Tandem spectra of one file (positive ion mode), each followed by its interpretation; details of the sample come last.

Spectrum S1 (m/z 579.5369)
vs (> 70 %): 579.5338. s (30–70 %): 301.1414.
Tentative composition C37H71O4+. Elutes at 8.4 min.

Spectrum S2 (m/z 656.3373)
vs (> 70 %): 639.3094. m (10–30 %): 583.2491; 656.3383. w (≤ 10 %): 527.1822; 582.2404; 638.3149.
Tentative composition C33H54NO8P2+. What was isolated is the M+2 isotope of that ion. Elutes at 2.6 min.

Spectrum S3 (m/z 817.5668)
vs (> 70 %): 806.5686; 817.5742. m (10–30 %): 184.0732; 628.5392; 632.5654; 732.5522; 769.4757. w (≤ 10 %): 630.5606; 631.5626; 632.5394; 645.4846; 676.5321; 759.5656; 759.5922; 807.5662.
Tentative composition C43H82N2O10P+. This ion alone may not settle the call. Elutes at 6.1 min.

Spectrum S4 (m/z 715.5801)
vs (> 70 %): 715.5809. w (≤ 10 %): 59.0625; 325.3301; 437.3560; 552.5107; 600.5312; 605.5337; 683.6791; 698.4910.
Tentative composition C43H80NaO6+. This ion alone may not settle the call. Elutes at 9.2 min.

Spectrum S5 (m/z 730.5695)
vs (> 70 %): 730.5702. s (30–70 %): 339.2883. m (10–30 %): 392.2927; 452.4785; 589.5568. w (≤ 10 %): 294.3244; 340.2990; 340.3884; 341.2999; 391.2866; 452.5083; 452.5496; 462.3028; 695.6179; 712.5828.
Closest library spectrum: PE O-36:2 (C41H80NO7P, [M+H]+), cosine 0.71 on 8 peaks; too weak to name it. Elutes at 8.7 min.

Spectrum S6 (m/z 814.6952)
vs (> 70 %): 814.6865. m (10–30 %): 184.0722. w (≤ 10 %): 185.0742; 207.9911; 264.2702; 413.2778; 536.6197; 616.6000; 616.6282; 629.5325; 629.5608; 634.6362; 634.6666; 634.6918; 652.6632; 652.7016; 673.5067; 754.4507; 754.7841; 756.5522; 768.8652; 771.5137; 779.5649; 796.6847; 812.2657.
Precursor loses H2O to 796.6847, C6H12O6 to 634.6362. Elutes at 11.4 min.

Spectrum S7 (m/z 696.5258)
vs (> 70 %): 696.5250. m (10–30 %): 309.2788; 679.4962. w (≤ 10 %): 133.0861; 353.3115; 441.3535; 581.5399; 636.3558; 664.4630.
[M+NH4]+ of C36H70O11; a weak lead is CCCCCCCCC=CCCCCCCCC(=O)OCCOCCOCCOCCOCCOCCOCCOCCOCCO or something close to it. Class: Fatty Acyls. Elutes at 2.9 min.
Chance of each structure for C36H70O11 [M+NH4]+: 59% CCCCCCCCC=CCCCCCCCC(=O)OCCOCCOCCOCCOCCOCCOCCOCCOCCO; 41% other
Annotated peaks: 696.5250 C36H74NO11+ (precursor); 679.4962 C36H71O11+; 309.2788 C20H37O2+; 133.0861 C6H13O3+

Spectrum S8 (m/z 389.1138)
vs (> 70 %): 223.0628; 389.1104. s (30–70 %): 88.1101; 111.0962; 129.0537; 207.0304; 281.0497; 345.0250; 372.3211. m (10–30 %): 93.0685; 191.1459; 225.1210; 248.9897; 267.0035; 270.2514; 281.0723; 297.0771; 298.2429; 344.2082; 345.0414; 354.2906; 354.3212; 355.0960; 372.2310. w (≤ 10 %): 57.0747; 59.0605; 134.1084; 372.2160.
Reads as siloxane background ion. A better scan would help confirm this. Elutes at 1.4 min.

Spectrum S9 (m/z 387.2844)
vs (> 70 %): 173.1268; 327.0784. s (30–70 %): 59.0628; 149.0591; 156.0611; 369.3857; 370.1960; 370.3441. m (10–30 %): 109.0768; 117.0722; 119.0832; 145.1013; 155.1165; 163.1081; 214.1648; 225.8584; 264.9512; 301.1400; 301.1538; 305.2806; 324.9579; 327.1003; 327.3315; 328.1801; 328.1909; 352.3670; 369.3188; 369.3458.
Small ions: 145.1013 C11H13+, 109.0768 C6H9N2+. Elutes at 4.9 min.

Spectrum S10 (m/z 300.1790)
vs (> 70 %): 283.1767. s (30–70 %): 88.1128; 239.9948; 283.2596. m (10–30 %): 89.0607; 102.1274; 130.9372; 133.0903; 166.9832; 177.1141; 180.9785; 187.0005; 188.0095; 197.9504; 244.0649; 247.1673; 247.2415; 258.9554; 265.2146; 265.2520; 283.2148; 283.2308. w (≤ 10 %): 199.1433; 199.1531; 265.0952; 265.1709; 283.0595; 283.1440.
Tentative composition C15H26NO5+. Elutes at 12.5 min.

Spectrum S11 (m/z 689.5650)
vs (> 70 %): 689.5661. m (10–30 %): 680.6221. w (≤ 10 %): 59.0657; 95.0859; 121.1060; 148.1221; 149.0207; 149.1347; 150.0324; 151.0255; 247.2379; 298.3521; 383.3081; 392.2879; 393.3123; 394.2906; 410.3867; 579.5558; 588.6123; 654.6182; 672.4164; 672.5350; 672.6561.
Tentative composition C41H78NaO6+. This ion alone may not settle the call. Elutes at 9.2 min.

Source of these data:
Organism or sample type: Mus musculus
Sample metadata: treatment: control diet; time: 24 weeks of age; strain: C57BL/6; material: dorsal root ganglia
Study: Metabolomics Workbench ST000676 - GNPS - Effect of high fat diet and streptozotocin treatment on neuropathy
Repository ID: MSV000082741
